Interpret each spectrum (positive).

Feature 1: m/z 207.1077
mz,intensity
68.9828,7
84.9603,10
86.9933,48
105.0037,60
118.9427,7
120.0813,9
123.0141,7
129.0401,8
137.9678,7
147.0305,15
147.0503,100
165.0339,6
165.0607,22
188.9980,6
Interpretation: Precursor loses C3H6 to 165.0607. RT = 265 s

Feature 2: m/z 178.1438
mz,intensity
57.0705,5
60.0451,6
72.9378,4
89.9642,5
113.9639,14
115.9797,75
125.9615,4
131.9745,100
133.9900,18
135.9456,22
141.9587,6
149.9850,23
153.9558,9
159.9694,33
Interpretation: By mass alone: 60.0451 C2H6NO+, 57.0705 C4H9+. RT = 293 s

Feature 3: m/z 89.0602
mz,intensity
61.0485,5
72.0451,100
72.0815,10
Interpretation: Best ion formula, uncertain: C4H9O2+. Much of the strong signal is not assigned to this ion. RT = 308 s

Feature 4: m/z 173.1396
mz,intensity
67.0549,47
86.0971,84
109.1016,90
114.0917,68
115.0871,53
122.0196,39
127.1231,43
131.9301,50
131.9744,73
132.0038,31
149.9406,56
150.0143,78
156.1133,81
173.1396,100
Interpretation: Best ion formula, uncertain: C7H17N4O+. This spectrum alone may not be enough to confirm it. RT = 330 s

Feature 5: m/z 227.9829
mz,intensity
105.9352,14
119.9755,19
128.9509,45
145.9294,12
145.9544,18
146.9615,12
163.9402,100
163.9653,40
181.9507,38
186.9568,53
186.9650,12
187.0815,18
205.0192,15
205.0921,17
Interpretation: Likely inorganic or metal-containing ion. Confidence 0.65. RT = 348 s

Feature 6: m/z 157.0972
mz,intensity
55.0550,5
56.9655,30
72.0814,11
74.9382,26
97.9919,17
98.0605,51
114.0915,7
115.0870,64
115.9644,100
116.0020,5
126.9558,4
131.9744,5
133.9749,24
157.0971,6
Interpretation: C7H13N2O2+; most likely C7H12N2O2 as [M+H]+. No structure assigned. Much of the strong signal is not assigned to this ion. RT = 353 s

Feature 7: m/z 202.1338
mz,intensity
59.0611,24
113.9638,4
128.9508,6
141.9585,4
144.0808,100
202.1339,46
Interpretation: Best ion formula, uncertain: C12H16N3+. Another ion of the same compound would help confirm this. Confidence 0.68. RT = 356 s.
Peaks: 202.1339: C12H16N3+ precursor; 144.0808: C10H10N+ loss of C2H6N2; 59.0611: C2H7N2+

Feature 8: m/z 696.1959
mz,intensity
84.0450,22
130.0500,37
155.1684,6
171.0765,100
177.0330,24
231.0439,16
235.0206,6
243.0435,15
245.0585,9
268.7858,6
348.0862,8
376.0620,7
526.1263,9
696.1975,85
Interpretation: By mass alone: 171.0765 C7H11N2O3+, 130.0500 C5H8NO3+, 84.0450 C4H6NO+. RT = 358 s

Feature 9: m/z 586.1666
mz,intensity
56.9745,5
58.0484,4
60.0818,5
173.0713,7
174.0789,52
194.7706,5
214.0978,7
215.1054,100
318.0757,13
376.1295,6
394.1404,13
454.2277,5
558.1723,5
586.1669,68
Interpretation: Formula candidates: C27H28N3O12+ 0.25. RT = 367 s

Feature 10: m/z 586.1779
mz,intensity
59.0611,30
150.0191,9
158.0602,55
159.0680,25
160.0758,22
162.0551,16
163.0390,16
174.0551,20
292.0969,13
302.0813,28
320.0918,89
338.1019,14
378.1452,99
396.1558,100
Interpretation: By mass alone: 59.0611 C2H7N2+. RT = 371 s

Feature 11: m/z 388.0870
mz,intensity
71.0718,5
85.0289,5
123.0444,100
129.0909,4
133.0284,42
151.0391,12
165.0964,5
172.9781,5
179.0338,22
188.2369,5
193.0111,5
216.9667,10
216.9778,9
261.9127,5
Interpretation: C15H18NO11+; most likely C15H14O11 as [M+NH4]+. No structure assigned. This scan alone may not settle the call. Confidence 0.91. RT = 375 s.
Peaks: 179.0338: C9H7O4+; 151.0391: C8H7O3+; 133.0284: C8H5O2+; 129.0909: C7H13O2+; 123.0444: C7H7O2+; 85.0289: C4H5O2+

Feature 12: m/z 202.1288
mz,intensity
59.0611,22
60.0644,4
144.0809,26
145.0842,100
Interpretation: By mass alone: 59.0611 C2H7N2+. RT = 393 s

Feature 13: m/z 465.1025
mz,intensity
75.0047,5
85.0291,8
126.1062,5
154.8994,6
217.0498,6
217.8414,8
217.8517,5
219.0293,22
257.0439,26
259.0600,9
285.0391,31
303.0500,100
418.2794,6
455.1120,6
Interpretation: The ion is C21H21O12+. RT = 401 s

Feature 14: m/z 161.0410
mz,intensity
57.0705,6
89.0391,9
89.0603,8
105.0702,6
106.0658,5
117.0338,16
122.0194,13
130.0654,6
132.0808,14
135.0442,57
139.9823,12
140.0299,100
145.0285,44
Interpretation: By mass alone: 89.0603 C4H9O2+, 89.0391 C7H5+. RT = 402 s

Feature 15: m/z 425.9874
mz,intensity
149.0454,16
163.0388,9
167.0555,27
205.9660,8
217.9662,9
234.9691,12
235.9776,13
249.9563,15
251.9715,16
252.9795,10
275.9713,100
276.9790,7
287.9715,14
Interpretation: Likely inorganic or metal-containing ion. Confidence 0.80. RT = 413 s

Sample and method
Sample origin: Gossypium
Instrument: Q Exactive
Preparation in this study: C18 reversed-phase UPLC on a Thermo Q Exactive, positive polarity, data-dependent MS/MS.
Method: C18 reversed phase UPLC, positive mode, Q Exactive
Material: cotton leaves
Data set: Massive Cotton pos gutcontent faeces
